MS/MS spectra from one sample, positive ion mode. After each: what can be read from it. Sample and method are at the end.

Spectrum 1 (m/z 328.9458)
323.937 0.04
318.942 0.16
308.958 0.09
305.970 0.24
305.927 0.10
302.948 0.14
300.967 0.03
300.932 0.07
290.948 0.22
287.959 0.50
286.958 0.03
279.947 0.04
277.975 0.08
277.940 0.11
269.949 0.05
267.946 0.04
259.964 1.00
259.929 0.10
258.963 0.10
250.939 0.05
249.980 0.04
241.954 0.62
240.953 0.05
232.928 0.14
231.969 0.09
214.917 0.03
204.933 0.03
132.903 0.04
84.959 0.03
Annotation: Reads as inorganic or metal-containing ion. Eluted at 29 s.

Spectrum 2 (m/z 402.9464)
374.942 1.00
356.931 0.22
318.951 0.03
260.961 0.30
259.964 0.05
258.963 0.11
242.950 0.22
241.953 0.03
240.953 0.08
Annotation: Reads as inorganic or metal-containing ion. Eluted at 29 s.

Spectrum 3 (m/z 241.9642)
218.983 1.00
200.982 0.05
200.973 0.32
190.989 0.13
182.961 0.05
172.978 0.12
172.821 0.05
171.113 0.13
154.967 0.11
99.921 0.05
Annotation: Reads as inorganic or metal-containing ion. Eluted at 33 s.

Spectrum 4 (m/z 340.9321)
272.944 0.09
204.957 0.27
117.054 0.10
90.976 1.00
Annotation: Reads as inorganic or metal-containing ion. Eluted at 34 s.

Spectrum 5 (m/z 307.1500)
307.149 1.00 (precursor)
290.123 0.12 (C12H20NO7+ (loss of NH3))
289.139 0.48 (C12H21N2O6+ (loss of H2O))
289.118 0.23
275.124 0.09 (C11H19N2O6+ (loss of CH4O))
271.129 0.29 (C12H19N2O5+ (loss of 2 H2O))
263.175 0.19
253.118 0.14 (C12H17N2O4+ (loss of 3 H2O))
235.108 0.11 (C12H15N2O3+ (loss of H8O4))
212.092 0.10 (C10H14NO4+ (loss of C2H9NO3))
194.081 0.14 (C10H12NO3+ (loss of C2H11NO4))
193.097 0.11 (C10H13N2O2+ (loss of C2H10O5))
180.065 0.13 (C9H10NO3+ (loss of C3H13NO4))
152.070 0.18 (C8H10NO2+ (loss of C4H13NO5))
138.055 0.11 (C7H8NO2+ (loss of C5H15NO5))
136.076 0.08 (C8H10NO+ (loss of C4H13NO6))
135.044 0.13 (C8H7O2+ (loss of C4H16N2O5))
134.060 0.14 (C8H8NO+ (loss of C4H15NO6))
128.070 0.13 (C6H10NO2+ (loss of C6H13NO5))
126.055 0.10 (C6H8NO2+ (loss of C6H15NO5))
124.075 0.08 (C7H10NO+ (loss of C5H13NO6))
111.044 0.08 (C6H7O2+ (loss of C6H16N2O5))
110.060 0.11 (C6H8NO+ (loss of C6H15NO6))
99.044 0.10 (C5H7O2+)
98.060 0.12 (C5H8NO+)
88.075 0.10 (C4H10NO+)
86.060 0.10 (C4H8NO+)
85.028 0.12 (C4H5O2+)
84.081 0.08 (C5H10N+)
84.044 0.16 (C4H6NO+)
83.049 0.09 (C5H7O+)
82.065 0.09 (C5H8N+)
74.060 0.14 (C3H8NO+)
70.065 0.10 (C4H8N+)
60.044 0.11 (C2H6NO+)
58.065 0.08 (C3H8N+)
Annotation: C12H23N2O7+; most likely C12H22N2O7 as [M+H]+. No structure assigned. Eluted at 41 s.

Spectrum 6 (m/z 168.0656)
168.065 1.00 (precursor)
150.091 0.07
150.055 0.15 (C8H8NO2+ (loss of H2O))
144.997 0.57
140.070 0.20 (C7H10NO2+ (loss of CO))
140.034 0.19 (C6H6NO3+ (loss of C2H4))
138.055 0.45 (C7H8NO2+ (loss of CH2O))
136.039 0.07 (C7H6NO2+ (loss of CH4O))
130.982 0.86
126.055 0.79 (C6H8NO2+ (loss of C2H2O))
124.039 0.14 (C6H6NO2+ (loss of C2H4O))
122.060 0.20 (C7H8NO+ (loss of CH2O2))
122.023 0.12 (C6H4NO2+ (loss of C2H6O))
116.966 0.19
110.096 0.67
110.060 0.12 (C6H8NO+ (loss of C2H2O2))
109.028 0.07 (C6H5O2+ (loss of C2H5NO))
108.044 0.15 (C6H6NO+ (loss of C2H4O2))
98.060 0.49 (C5H8NO+ (loss of C3H2O2))
97.028 0.05 (C5H5O2+ (loss of C3H5NO))
96.044 0.60 (C5H6NO+ (loss of C3H4O2))
95.073 0.06
95.049 0.06 (C6H7O+ (loss of C2H3NO2))
94.065 0.16 (C6H8N+ (loss of C2H2O3))
84.044 0.05 (C4H6NO+ (loss of C4H4O2))
82.065 0.06 (C5H8N+ (loss of C3H2O3))
81.033 0.14 (C5H5O+ (loss of C3H5NO2))
80.049 0.14 (C5H6N+ (loss of C3H4O3))
70.065 0.13 (C4H8N+ (loss of C4H2O3))
69.070 0.18 (C5H9+ (loss of C3HNO3))
69.033 0.06 (C4H5O+ (loss of C4H5NO2))
68.049 0.08 (C4H6N+ (loss of C4H4O3))
56.049 0.06 (C3H6N+ (loss of C5H4O3))
55.054 0.09 (C4H7+ (loss of C4H3NO3))
55.018 0.05 (C3H3O+ (loss of C5H7NO2))
53.038 0.11 (C4H5+ (loss of C4H5NO3))
Annotation: Composition C8H10NO3+; not identified further. May be an in-source fragment. Eluted at 48 s.

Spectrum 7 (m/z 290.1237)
290.122 1.00 (precursor)
272.129 0.19
272.112 0.42 (C12H18NO6+ (loss of H2O))
244.096 0.13
230.102 0.15 (C10H16NO5+ (loss of C2H4O2))
228.012 0.20
212.091 0.14 (C10H14NO4+ (loss of C2H6O3))
212.055 0.14 (C9H10NO5+ (loss of C3H10O2))
195.065 0.16 (C10H11O4+ (loss of C2H9NO3))
194.081 0.16 (C10H12NO3+ (loss of C2H8O4))
181.049 0.14 (C9H9O4+ (loss of C3H11NO3))
170.081 0.17 (C8H12NO3+ (loss of C4H8O4))
168.065 0.24 (C8H10NO3+ (loss of C4H10O4))
166.086 0.15 (C9H12NO2+ (loss of C3H8O5))
154.050 0.18 (C7H8NO3+ (loss of C5H12O4))
152.070 0.20 (C8H10NO2+ (loss of C4H10O5))
140.071 0.13 (C7H10NO2+ (loss of C5H10O5))
138.055 0.40 (C7H8NO2+ (loss of C5H12O5))
135.044 0.51 (C8H7O2+ (loss of C4H13NO5))
134.039 0.52
126.055 0.28 (C6H8NO2+ (loss of C6H12O5))
124.075 0.14 (C7H10NO+ (loss of C5H10O6))
111.044 0.24 (C6H7O2+ (loss of C6H13NO5))
110.060 0.33 (C6H8NO+ (loss of C6H12O6))
109.064 0.13 (C7H9O+ (loss of C5H11NO6))
98.060 0.23 (C5H8NO+ (loss of C7H12O6))
97.028 0.15 (C5H5O2+ (loss of C7H15NO5))
95.049 0.14 (C6H7O+ (loss of C6H13NO6))
86.060 0.16 (C4H8NO+)
85.028 0.25 (C4H5O2+)
84.044 0.26 (C4H6NO+)
83.049 0.24 (C5H7O+)
82.065 0.13 (C5H8N+)
74.060 0.19 (C3H8NO+)
60.044 0.33 (C2H6NO+)
59.049 0.13 (C3H7O+)
Annotation: Tentative composition C12H20NO7+. Eluted at 49 s.

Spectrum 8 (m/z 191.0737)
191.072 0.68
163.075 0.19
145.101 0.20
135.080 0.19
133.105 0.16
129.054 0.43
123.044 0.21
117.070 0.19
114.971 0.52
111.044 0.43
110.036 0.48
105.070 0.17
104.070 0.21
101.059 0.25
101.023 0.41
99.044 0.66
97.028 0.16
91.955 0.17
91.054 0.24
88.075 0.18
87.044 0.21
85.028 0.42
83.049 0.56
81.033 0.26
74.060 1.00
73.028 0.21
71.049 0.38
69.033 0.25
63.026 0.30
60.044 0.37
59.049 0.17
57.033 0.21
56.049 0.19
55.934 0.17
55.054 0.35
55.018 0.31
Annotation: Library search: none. Formula: undetermined. By mass alone: 129.054 C6H9O3+, 101.059 C5H9O2+, 101.023 C4H5O3+, 99.044 C5H7O2+, 87.044 C4H7O2+, 85.028 C4H5O2+, 83.049 C5H7O+, 73.028 C3H5O2+, 71.049 C4H7O+, 69.033 C4H5O+, 59.049 C3H7O+, 57.033 C3H5O+, 55.054 C4H7+, 55.018 C3H3O+. Eluted at 58 s.

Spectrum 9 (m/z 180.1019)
180.102 1.00 (precursor)
167.056 0.01
165.078 0.03 (C9H11NO2+•)
163.061 0.05
162.100 0.01
162.091 0.04 (C10H12NO+ (loss of H2O))
162.055 0.02
152.107 0.01 (C9H14NO+ (loss of CO))
152.070 0.02 (C8H10NO2+ (loss of C2H4))
150.055 0.01
149.045 0.02
142.061 0.02
138.055 0.01
137.092 0.01
137.082 0.01
136.075 0.02 (C8H10NO+ (loss of C2H4O))
134.096 0.02 (C9H12N+ (loss of CH2O2))
134.060 0.05 (C8H8NO+ (loss of C2H6O))
124.050 0.05
122.060 0.01
121.088 0.24 (C8H11N+•)
120.081 0.03 (C8H10N+ (loss of C2H4O2))
120.044 0.01
108.081 0.02 (C7H10N+ (loss of C3H4O2))
107.073 0.01
106.065 0.03 (C7H8N+ (loss of C3H6O2))
105.033 0.02 (C7H5O+ (loss of C3H9NO))
91.054 0.01
79.054 0.01
67.029 0.01
Annotation: C10H14NO2+; most likely C10H13NO2 as [M+H]+. No structure assigned. Eluted at 61 s.

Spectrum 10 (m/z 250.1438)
250.143 1.00 (precursor)
232.133 0.06 (C14H18NO2+ (loss of H2O))
232.118 0.02
232.096 0.08
222.112 0.03 (C12H16NO3+ (loss of C2H4))
218.102 0.04
206.117 0.03 (C12H16NO2+ (loss of C2H4O))
205.097 0.02
204.138 0.02 (C13H18NO+ (loss of CH2O2))
204.101 0.08 (C12H14NO2+ (loss of C2H6O))
200.091 0.04
190.086 0.02 (C11H12NO2+ (loss of C3H8O))
182.081 0.02 (C9H12NO3+ (loss of C5H8))
176.107 0.03 (C11H14NO+ (loss of C3H6O2))
168.065 0.02 (C8H10NO3+ (loss of C6H10))
162.091 0.02 (C10H12NO+ (loss of C4H8O2))
160.112 0.02 (C11H14N+ (loss of C3H6O3))
160.096 0.04 (C7H14NO3+ (loss of C7H6))
158.096 0.02 (C11H12N+ (loss of C3H8O3))
158.081 0.02 (C7H12NO3+ (loss of C7H8))
150.077 0.02
146.081 0.02 (C6H12NO3+ (loss of C8H8))
140.070 0.04 (C7H10NO2+ (loss of C7H10O))
138.055 0.07 (C7H8NO2+ (loss of C7H12O))
128.070 0.05 (C6H10NO2+ (loss of C8H10O))
126.055 0.06 (C6H8NO2+ (loss of C8H12O))
111.044 0.03 (C6H7O2+ (loss of C8H13NO))
110.060 0.03 (C6H8NO+ (loss of C8H12O2))
98.060 0.03 (C5H8NO+ (loss of C9H12O2))
96.044 0.03 (C5H6NO+ (loss of C9H14O2))
86.060 0.02 (C4H8NO+ (loss of C10H12O2))
85.028 0.02 (C4H5O2+ (loss of C10H15NO))
84.044 0.05 (C4H6NO+ (loss of C10H14O2))
83.049 0.02 (C5H7O+ (loss of C9H13NO2))
82.065 0.03 (C5H8N+ (loss of C9H12O3))
74.060 0.03 (C3H8NO+ (loss of C11H12O2))
Annotation: Composition C14H20NO3+; not identified further. Eluted at 88 s.

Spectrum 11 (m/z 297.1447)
297.145 1.00 (precursor)
280.118 0.04 (C14H18NO5+ (loss of NH3))
280.081 0.03
279.134 0.17 (C14H19N2O4+ (loss of H2O))
279.098 0.26
261.123 0.10 (C14H17N2O3+ (loss of 2 H2O))
261.087 0.12
253.119 0.02 (C12H17N2O4+ (loss of C2H4O))
251.139 0.05 (C13H19N2O3+ (loss of CH2O2))
251.103 0.11 (C12H15N2O4+ (loss of C2H6O))
237.123 0.03 (C12H17N2O3+ (loss of C2H4O2))
237.087 0.05 (C11H13N2O4+ (loss of C3H8O))
236.091 0.02 (C12H14NO4+ (loss of C2H7NO))
235.144 0.02 (C13H19N2O2+ (loss of CH2O3))
235.108 0.04 (C12H15N2O3+ (loss of C2H6O2))
234.076 0.03 (C12H12NO4+ (loss of C2H9NO))
233.129 0.03 (C13H17N2O2+ (loss of CH2O2 + H2O))
233.092 0.06 (C12H13N2O3+ (loss of C2H8O2))
223.108 0.03
209.092 0.03 (C10H13N2O3+ (loss of C4H8O2))
207.113 0.05 (C11H15N2O2+ (loss of C3H6O3))
205.097 0.03 (C11H13N2O2+ (loss of C3H8O3))
192.065 0.03 (C10H10NO3+ (loss of C4H11NO2))
191.081 0.02 (C10H11N2O2+ (loss of C4H10O3))
190.086 0.07 (C11H12NO2+ (loss of C3H9NO3))
189.102 0.05 (C11H13N2O+ (loss of C3H8O4))
182.081 0.02 (C9H12NO3+ (loss of C5H9NO2))
169.097 0.02 (C8H13N2O2+ (loss of C6H8O3))
165.054 0.02 (C9H9O3+ (loss of C5H12N2O2))
150.055 0.02 (C8H8NO2+ (loss of C6H13NO3))
140.071 0.02 (C7H10NO2+ (loss of C7H11NO3))
136.076 0.04 (C8H10NO+ (loss of C6H11NO4))
110.060 0.03 (C6H8NO+ (loss of C8H13NO4))
84.081 0.03 (C5H10N+)
83.049 0.02 (C5H7O+)
70.065 0.02 (C4H8N+)
Annotation: Tentative composition C14H21N2O5+. Another ion of the same compound would help confirm this. Eluted at 96 s.

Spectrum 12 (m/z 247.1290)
231.105 0.20
230.118 0.10
204.102 0.04
202.122 0.05
202.086 0.05
185.100 0.35
184.097 0.07 (C9H14NO3+ (loss of CH5NO2))
157.105 0.06
156.102 0.03
131.053 0.12
130.050 0.13 (C5H8NO3+ (loss of C5H11NO2))
119.089 0.42
118.086 0.49 (C5H12NO2+ (loss of C5H7NO3))
111.044 0.03
85.047 0.32
84.044 0.56 (C4H6NO+ (loss of C6H13NO4))
83.049 0.03
75.044 0.03
73.084 0.60
72.081 1.00 (C4H10N+ (loss of C6H9NO5))
55.054 0.04 (C4H7+ (loss of C6H12N2O5))
Annotation: C10H19N2O5+; most likely C10H18N2O5 as [M+H]+. No structure assigned. Likely class: Carboxylic acids and derivatives. Eluted at 97 s.
Chance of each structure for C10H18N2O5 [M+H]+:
- 2-amino-5-[[(1S)-1-carboxybutyl]amino]-5-oxopentanoic acid, CCCC(NC(=O)CCC(N)C(=O)O)C(=O)O (0.29)
- gamma-glutamylvaline, CC(C)C(NC(=O)CCC(N)C(=O)O)C(=O)O (0.21)
- 4-amino-5-[[(1S)-1-carboxybutyl]amino]-5-oxopentanoic acid, CCCC(NC(=O)C(N)CCC(=O)O)C(=O)O (0.04)
- other (0.46)

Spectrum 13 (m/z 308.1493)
308.149 1.00 (precursor)
291.133 0.02
291.097 0.02
290.175 0.03
290.157 0.02
290.138 0.05 (C16H20NO4+ (loss of H2O))
290.118 0.03
290.102 0.06
276.143 0.02
272.091 0.02
262.143 0.02 (C15H20NO3+ (loss of CH2O2))
262.106 0.03 (C14H16NO4+ (loss of C2H6O))
248.127 0.02 (C14H18NO3+ (loss of C2H4O2))
246.112 0.02 (C14H16NO3+ (loss of C2H6O2))
244.096 0.02 (C14H14NO3+ (loss of C2H8O2))
234.111 0.02 (C13H16NO3+ (loss of C3H6O2))
178.086 0.03 (C10H12NO2+ (loss of C6H10O3))
162.091 0.03 (C10H12NO+ (loss of C6H10O4))
148.096 0.02 (C6H14NO3+ (loss of C10H8O2))
138.055 0.02 (C7H8NO2+ (loss of C9H14O3))
129.054 0.02 (C6H9O3+ (loss of C10H13NO2))
126.055 0.02 (C6H8NO2+ (loss of C10H14O3))
125.059 0.02 (C7H9O2+ (loss of C9H13NO3))
124.075 0.04 (C7H10NO+ (loss of C9H12O4))
111.044 0.03 (C6H7O2+ (loss of C10H15NO3))
110.060 0.02 (C6H8NO+ (loss of C10H14O4))
108.080 0.02 (C7H10N+)
101.059 0.02 (C5H9O2+)
99.044 0.02 (C5H7O2+)
86.060 0.02 (C4H8NO+)
85.028 0.02 (C4H5O2+)
84.080 0.02 (C5H10N+)
84.044 0.02 (C4H6NO+)
83.049 0.02 (C5H7O+)
72.080 0.02 (C4H10N+)
69.033 0.02 (C4H5O+)
Annotation: Composition C16H22NO5+; not identified further. Eluted at 98 s.

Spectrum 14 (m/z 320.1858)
320.186 1.00 (precursor)
303.134 0.02
303.098 0.02
302.176 0.02
302.139 0.05
302.120 0.03
302.103 0.02
292.118 0.01
275.139 0.01
275.103 0.01
274.144 0.01 (C16H20NO3+ (loss of C2H6O))
274.107 0.01
261.124 0.01
260.128 0.01 (C15H18NO3+ (loss of C3H8O))
258.149 0.01 (C16H20NO2+ (loss of C2H6O2))
256.133 0.01 (C16H18NO2+ (loss of C2H8O2))
232.118 0.01
232.097 0.01 (C13H14NO3+ (loss of C5H12O))
230.154 0.01 (C15H20NO+ (loss of C3H6O3))
221.141 0.01
217.097 0.01
208.133 0.01 (C12H18NO2+ (loss of C6H8O2))
204.139 0.01 (C13H18NO+ (loss of C5H8O3))
204.102 0.01 (C12H14NO2+ (loss of C6H12O2))
202.123 0.01 (C13H16NO+ (loss of C5H10O3))
194.117 0.01 (C11H16NO2+ (loss of C7H10O2))
162.128 0.03 (C11H16N+ (loss of C7H10O4))
141.054 0.01 (C7H9O3+ (loss of C11H17NO))
130.086 0.02 (C6H12NO2+ (loss of C12H14O2))
126.055 0.01 (C6H8NO2+ (loss of C12H18O2))
123.044 0.01 (C7H7O2+ (loss of C11H19NO2))
120.081 0.02 (C8H10N+)
110.060 0.01 (C6H8NO+)
95.049 0.01 (C6H7O+)
85.028 0.01 (C4H5O2+)
84.044 0.01 (C4H6NO+)
Annotation: C18H26NO4+; most likely C18H25NO4 as [M+H]+. No structure assigned. This scan alone may not settle the call. Eluted at 131 s.

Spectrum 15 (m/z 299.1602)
299.160 1.00 (precursor)
282.097 0.07
281.194 0.05
281.150 0.08
281.114 0.12
264.123 0.05 (C14H18NO4+ (loss of H2O + NH3))
253.155 0.28 (C13H21N2O3+ (loss of CH2O2))
253.120 0.08
253.086 0.06
239.103 0.05
236.092 0.05 (C12H14NO4+ (loss of C2H9NO))
225.091 0.04
221.092 0.04 (C11H13N2O3+ (loss of C3H10O2))
217.086 0.03 (C13H13O3+ (loss of CH10N2O2))
211.109 0.03
191.070 0.03 (C11H11O3+ (loss of C3H12N2O2))
182.081 0.04 (C9H12NO3+ (loss of C5H11NO2))
180.065 0.03 (C9H10NO3+ (loss of C5H13NO2))
168.065 0.05 (C8H10NO3+ (loss of C6H13NO2))
166.086 0.04 (C9H12NO2+ (loss of C5H11NO3))
165.138 0.05 (C10H17N2+ (loss of C4H6O5))
163.075 0.04 (C10H11O2+ (loss of C4H12N2O3))
152.070 0.03 (C8H10NO2+ (loss of C6H13NO3))
137.059 0.05 (C8H9O2+ (loss of C6H14N2O3))
136.062 0.04
135.044 0.03 (C8H7O2+ (loss of C6H16N2O3))
126.055 0.04 (C6H8NO2+ (loss of C8H15NO3))
124.075 0.05 (C7H10NO+ (loss of C7H13NO4))
111.044 0.03 (C6H7O2+ (loss of C8H16N2O3))
110.060 0.04 (C6H8NO+ (loss of C8H15NO4))
109.065 0.05 (C7H9O+ (loss of C7H14N2O4))
98.060 0.03 (C5H8NO+)
84.080 0.04 (C5H10N+)
81.070 0.04 (C6H9+)
79.054 0.03 (C6H7+)
70.065 0.04 (C4H8N+)
Annotation: Tentative composition C14H23N2O5+. Eluted at 140 s.

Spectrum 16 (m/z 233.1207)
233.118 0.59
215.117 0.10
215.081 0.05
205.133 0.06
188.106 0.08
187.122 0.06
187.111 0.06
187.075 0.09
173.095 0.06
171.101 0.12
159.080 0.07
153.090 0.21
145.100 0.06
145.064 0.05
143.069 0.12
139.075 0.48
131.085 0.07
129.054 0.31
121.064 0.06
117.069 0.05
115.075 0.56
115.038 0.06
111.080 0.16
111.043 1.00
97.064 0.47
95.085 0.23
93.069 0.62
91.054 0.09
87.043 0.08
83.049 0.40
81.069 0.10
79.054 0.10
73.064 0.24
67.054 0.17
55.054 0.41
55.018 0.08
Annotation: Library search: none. Candidate ion formulas, none certain: C11H21O3S+ (score 0.85, explains 83%). If C11H21O3S+: fragments: 171.101 C9H15O3+, 153.090 C9H13O2+, 145.100 C11H13+, 143.069 C7H11O3+, 139.075 C8H11O2+, 131.085 C10H11+, 129.054 C6H9O3+, 121.064 C8H9O+, 117.069 C9H9+, 115.075 C6H11O2+, 115.038 C5H7O3+, 111.080 C7H11O+, 111.043 C6H7O2+, 97.064 C6H9O+, 95.085 C7H11+, 93.069 C7H9+, 91.054 C7H7+, 87.043 C4H7O2+, 83.049 C5H7O+, 81.069 C6H9+, 79.054 C6H7+, 73.064 C4H9O+, 67.054 C5H7+, 55.054 C4H7+, 55.018 C3H3O+. Eluted at 141 s.

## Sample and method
Instrument: Orbitrap Fusion Lumos
Method: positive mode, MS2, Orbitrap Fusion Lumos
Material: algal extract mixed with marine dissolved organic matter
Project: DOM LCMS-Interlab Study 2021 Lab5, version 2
